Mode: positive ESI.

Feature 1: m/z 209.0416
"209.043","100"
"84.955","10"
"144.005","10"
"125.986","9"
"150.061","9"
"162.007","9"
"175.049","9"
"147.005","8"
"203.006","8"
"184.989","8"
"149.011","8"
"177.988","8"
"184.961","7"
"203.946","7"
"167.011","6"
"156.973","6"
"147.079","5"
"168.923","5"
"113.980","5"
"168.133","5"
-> Ion formula probably C8H10NaO5+. Another ion of the same compound would help confirm this. Observed at 2.3 min.

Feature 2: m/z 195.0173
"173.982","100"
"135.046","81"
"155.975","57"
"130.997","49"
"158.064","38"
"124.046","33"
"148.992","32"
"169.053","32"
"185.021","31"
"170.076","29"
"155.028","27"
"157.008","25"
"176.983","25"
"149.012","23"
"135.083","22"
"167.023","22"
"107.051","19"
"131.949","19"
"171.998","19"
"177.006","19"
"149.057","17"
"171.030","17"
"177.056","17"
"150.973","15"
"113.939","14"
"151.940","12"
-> Mass differences fit H2O to 177.006, CO to 167.023, CH2O2 to 149.012. No confident formula. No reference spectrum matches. Observed at 3.6 min.

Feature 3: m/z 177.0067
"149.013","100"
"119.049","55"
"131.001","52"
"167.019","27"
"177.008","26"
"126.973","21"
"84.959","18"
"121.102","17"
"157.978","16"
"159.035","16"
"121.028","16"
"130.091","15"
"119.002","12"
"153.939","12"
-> Mass differences fit CO to 149.013, CH2O2 to 131.001. No confident formula. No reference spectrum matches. Observed at 5.4 min.

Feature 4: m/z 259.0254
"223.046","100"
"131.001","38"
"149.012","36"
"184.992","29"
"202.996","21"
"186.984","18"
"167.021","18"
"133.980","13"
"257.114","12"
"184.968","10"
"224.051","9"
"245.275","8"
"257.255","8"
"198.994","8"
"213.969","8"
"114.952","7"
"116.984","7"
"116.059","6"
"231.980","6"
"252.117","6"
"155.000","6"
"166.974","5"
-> Reads as metal adduct ion. Observed at 6.2 min.

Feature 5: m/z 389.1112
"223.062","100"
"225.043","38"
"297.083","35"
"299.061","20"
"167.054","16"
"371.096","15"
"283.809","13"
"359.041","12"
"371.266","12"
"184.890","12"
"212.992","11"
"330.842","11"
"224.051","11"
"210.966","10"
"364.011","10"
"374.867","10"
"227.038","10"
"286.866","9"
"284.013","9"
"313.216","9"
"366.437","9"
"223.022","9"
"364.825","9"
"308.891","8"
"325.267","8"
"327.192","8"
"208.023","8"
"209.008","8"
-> No confident formula. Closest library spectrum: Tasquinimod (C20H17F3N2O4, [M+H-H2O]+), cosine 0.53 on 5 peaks; too weak to name it. Observed at 8.3 min.

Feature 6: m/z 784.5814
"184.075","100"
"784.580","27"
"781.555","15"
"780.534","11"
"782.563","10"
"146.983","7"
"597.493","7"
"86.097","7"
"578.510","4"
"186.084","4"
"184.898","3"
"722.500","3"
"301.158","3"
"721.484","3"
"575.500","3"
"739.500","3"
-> Probably PC 36:3, C44H82NO8P, as [M+H]+. Observed at 12.3 min.
Peak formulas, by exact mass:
86.097 = C5H12N+
146.983 = C4H4O4P+
784.580 = precursor

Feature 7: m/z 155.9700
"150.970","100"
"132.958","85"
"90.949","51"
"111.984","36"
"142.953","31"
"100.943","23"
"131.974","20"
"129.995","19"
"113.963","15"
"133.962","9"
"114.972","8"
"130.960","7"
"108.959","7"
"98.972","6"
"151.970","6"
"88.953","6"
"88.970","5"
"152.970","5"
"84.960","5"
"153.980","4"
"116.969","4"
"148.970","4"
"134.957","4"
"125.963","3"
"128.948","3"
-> Reads as inorganic or metal-containing ion. Observed at 15.0 min.

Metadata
MS platform: maXis
Method: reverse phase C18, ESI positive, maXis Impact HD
Run type: blank
Project: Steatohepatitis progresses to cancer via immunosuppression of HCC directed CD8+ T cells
